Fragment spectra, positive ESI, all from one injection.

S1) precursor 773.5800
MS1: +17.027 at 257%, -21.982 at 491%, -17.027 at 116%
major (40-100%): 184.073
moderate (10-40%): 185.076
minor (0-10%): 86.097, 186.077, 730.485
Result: Ion formula probably C42H82N2O8P+. This ion alone may not settle the call. Confidence 0.83. Retention time: 10.8 min. Collision energy 25.
Peak formulas, by exact mass: m/z 184.073 C5H15NO4P+

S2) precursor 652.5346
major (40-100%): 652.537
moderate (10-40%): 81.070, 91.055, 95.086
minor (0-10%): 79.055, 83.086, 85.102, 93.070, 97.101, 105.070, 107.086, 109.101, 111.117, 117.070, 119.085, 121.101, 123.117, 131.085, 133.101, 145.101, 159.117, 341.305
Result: Ion formula probably C43H71O4+. Retention time: 10.8 min. Collision energy 25.

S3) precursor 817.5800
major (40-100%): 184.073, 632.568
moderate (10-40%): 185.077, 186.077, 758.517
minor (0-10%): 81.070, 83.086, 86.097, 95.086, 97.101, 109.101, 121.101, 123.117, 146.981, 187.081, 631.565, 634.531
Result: Small ions: 95.086 C7H11+, 86.097 C5H12N+. Retention time: 10.8 min. Collision energy 25.

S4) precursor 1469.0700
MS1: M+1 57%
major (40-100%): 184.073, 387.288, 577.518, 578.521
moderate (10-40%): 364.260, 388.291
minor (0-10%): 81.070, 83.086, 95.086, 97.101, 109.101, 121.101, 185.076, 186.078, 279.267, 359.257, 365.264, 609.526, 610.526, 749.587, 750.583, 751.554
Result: Small ions: 95.086 C7H11+, 81.070 C6H9+. Retention time: 10.9 min. Collision energy 25.

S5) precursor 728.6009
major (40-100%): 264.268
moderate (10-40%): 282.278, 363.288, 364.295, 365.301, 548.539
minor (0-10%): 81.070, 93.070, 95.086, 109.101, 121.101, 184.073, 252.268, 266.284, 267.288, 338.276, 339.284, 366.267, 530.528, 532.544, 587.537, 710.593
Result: A weak lead: HexCer 36:1;O2, C42H81NO8, [M+H]+. Confidence 0.68. The spectrum may be mixed. Retention time: 10.9 min. Collision energy 25.
Peak formulas, by exact mass: m/z 710.593 C42H80NO7+ (loss of H2O) | m/z 548.539 C36H70NO2+ | m/z 363.288 C23H39O3+ | m/z 282.278 C18H36NO+ | m/z 264.268 C18H34N+ | m/z 252.268 C17H34N+ | m/z 95.086 C7H11+ | m/z 81.070 C6H9+

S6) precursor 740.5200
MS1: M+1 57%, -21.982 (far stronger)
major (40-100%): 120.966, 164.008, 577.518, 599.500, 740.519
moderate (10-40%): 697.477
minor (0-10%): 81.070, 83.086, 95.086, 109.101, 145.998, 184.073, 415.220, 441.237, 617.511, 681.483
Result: Ion C39H76NNaO8P+, likely [M+Na]+ of C39H76NO8P; structure open. Likely class: Glycerophospholipids. Confidence 0.86. Retention time: 10.9 min. Collision energy 25.
Peak formulas, by exact mass: m/z 740.519 C39H76NNaO8P+ (precursor) | m/z 697.477 C37H71NaO8P+ (loss of C2H5N) | m/z 599.500 C37H68NaO4+ | m/z 441.237 C21H39NaO6P+ | m/z 164.008 C2H8NNaO4P+

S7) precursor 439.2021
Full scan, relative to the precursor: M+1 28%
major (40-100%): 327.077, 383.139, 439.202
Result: Ion formula probably C26H32O4P+. Possibly formed in the source. Retention time: 10.9 min. Collision energy 25.

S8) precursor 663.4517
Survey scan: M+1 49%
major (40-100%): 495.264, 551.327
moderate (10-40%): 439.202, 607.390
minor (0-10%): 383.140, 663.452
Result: The ion is C42H64O4P+. Retention time: 10.9 min. Collision energy 25.

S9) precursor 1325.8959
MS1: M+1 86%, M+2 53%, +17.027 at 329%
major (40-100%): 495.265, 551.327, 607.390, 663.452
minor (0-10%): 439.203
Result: The ion is C84H127O8P2+. This ion alone may not settle the call. Some main peaks are unassigned, so the spectrum may be mixed. Retention time: 10.9 min. Collision energy 25.

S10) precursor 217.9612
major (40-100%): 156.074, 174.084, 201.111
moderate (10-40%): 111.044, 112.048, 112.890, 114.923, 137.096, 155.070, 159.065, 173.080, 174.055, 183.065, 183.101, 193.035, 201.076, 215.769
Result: Unknown. Retention time: 10.9 min. Collision energy 25.

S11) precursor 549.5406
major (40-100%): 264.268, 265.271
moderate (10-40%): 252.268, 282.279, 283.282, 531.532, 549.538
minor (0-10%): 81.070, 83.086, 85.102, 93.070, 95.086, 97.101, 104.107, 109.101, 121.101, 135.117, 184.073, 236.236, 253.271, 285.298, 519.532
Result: Ion formula probably C36H70NO2+. The selected precursor is its M+1 isotope peak. Retention time: 10.9 min. Collision energy 25.

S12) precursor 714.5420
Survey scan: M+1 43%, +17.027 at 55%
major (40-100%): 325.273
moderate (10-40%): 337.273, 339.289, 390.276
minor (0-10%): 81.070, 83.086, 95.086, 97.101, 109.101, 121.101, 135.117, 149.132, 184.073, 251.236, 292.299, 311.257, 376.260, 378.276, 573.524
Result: The ion is C40H77NO7P+. Retention time: 11.0 min. Collision energy 25.

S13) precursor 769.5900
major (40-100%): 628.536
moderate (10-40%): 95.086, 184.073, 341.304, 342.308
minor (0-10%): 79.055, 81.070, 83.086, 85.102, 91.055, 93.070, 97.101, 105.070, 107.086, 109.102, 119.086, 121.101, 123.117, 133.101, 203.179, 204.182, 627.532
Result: Likely the lipid PC O-36:4 (C44H82NO7P, [M+H]+). The selected precursor is its M+1 isotope peak. Confidence 0.79. The spectrum may be mixed. Retention time: 11.0 min. Collision energy 25.

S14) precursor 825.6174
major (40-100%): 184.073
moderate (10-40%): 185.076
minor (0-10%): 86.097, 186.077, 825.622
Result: Ion formula probably C47H87NO8P+. Retention time: 11.0 min. Collision energy 25.

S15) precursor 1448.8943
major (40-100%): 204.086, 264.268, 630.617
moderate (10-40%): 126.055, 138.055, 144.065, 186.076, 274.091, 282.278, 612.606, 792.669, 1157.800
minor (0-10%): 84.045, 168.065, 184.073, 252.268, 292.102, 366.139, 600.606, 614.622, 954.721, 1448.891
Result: Ion formula probably C73H130N3O25+. This ion alone may not settle the call. Confidence 0.90. Retention time: 11.0 min. Collision energy 25.
Peak formulas, by exact mass: m/z 1448.891 C73H130N3O25+ (precursor) | m/z 366.139 C14H24NO10+ | m/z 282.278 C18H36NO+ | m/z 274.091 C11H16NO7+ | m/z 264.268 C18H34N+ | m/z 252.268 C17H34N+ | m/z 204.086 C8H14NO5+ | m/z 186.076 C8H12NO4+ | m/z 168.065 C8H10NO3+ | m/z 144.065 C6H10NO3+ | m/z 138.055 C7H8NO2+ | m/z 126.055 C6H8NO2+

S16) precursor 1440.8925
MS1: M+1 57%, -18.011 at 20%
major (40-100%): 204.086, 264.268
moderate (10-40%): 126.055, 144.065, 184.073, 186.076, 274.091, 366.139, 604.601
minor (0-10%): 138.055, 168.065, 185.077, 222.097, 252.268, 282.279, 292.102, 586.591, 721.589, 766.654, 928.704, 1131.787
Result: [M+H]+ of C71H129N3O26; a weak lead is GM2 d18:1/22:0, CCCCCCCCCCCCCC=CC(O)C(COC1OC(CO)C(OC2OC(CO)C(OC3OC(CO)C(O)C(O)C3NC(C)=O)C(OC3(C(=O)O)CC(O)C(NC(C)=O)C(C(O)C(O)CO)O3)C2O)C(O)C1O)NC(=O)CCCCCCCCCCCCCCCCCCCCC or something close to it. Confidence 0.52. Retention time: 11.1 min. Collision energy 25.
Peak formulas, by exact mass: m/z 366.139 C14H24NO10+ | m/z 292.102 C11H18NO8+ | m/z 282.279 C18H36NO+ | m/z 274.091 C11H16NO7+ | m/z 264.268 C18H34N+ | m/z 204.086 C8H14NO5+ | m/z 186.076 C8H12NO4+ | m/z 184.073 C9H12O4+• | m/z 168.065 C8H10NO3+ | m/z 144.065 C6H10NO3+ | m/z 138.055 C7H8NO2+ | m/z 126.055 C6H8NO2+
Candidates for C71H129N3O26 [M+H]+, with the chance of each: GM2 d18:1/22:0, CCCCCCCCCCCCCC=CC(O)C(COC1OC(CO)C(OC2OC(CO)C(OC3OC(CO)C(O)C(O)C3NC(C)=O)C(OC3(C(=O)O)CC(O)C(NC(C)=O)C(C(O)C(O)CO)O3)C2O)C(O)C1O)NC(=O)CCCCCCCCCCCCCCCCCCCCC: 0.28 | none of these: 0.72

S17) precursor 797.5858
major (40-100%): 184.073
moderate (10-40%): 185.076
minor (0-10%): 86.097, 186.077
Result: Ion formula probably C45H83NO8P+. The spectrum may be mixed. Retention time: 11.1 min. Collision energy 25.

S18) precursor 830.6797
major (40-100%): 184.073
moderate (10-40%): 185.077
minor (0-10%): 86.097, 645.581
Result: Likely the lipid SM 42:2;O3 (C47H93N2O7P, [M+H]+). The selected precursor is its M+1 isotope peak. Confidence 0.75. Retention time: 11.1 min. Collision energy 25.

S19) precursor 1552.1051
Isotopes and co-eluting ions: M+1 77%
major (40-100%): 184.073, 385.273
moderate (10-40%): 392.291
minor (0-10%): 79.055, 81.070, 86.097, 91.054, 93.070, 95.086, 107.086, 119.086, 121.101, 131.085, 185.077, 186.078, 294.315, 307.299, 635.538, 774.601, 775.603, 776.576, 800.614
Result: Likely the lipid PE O-40:7 (C45H78NO7P, [2M+H]+). This ion alone may not settle the call. Confidence 0.75. Retention time: 11.2 min. Collision energy 25.
Peak formulas, by exact mass: m/z 392.291 C24H40O4+• | m/z 385.273 C18H42O6P+ | m/z 307.299 C21H39O+ | m/z 294.315 C20H40N+ | m/z 184.073 C5H15NO4P+ | m/z 81.070 C6H9+

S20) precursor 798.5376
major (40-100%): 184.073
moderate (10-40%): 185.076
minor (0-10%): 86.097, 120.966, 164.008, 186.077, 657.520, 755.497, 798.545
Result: Ion formula probably C45H78NNaO7P+. Confidence 0.85. The spectrum may be mixed. Retention time: 11.2 min. Collision energy 25.
Peak formulas, by exact mass: m/z 798.545 C45H78NNaO7P+ (precursor) | m/z 755.497 C43H73NaO7P+ (loss of C2H5N) | m/z 164.008 C2H8NNaO4P+

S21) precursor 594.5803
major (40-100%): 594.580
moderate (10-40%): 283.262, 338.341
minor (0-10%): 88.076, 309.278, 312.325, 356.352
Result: The ion is C38H76NO3+. Retention time: 11.2 min. Collision energy 25.

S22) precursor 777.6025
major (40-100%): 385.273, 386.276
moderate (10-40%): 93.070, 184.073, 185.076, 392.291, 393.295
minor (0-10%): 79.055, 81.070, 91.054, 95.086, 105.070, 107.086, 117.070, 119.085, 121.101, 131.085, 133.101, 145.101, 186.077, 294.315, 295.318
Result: Small ions: 133.101 C10H13+, 131.085 C10H11+, 121.101 C9H13+, 119.085 C9H11+, 107.086 C8H11+, 105.070 C8H9+, 95.086 C7H11+, 93.070 C7H9+, 91.054 C7H7+, 81.070 C6H9+, 79.055 C6H7+. The spectrum may be mixed. Retention time: 11.2 min. Collision energy 25.

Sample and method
Sample origin: Homo sapiens
Instrument: ABI Sciex 6600 TripleTOF
Strain: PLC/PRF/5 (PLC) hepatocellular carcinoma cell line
Genotype: circLARP2 knockout
Material: Cultured cells
Sample: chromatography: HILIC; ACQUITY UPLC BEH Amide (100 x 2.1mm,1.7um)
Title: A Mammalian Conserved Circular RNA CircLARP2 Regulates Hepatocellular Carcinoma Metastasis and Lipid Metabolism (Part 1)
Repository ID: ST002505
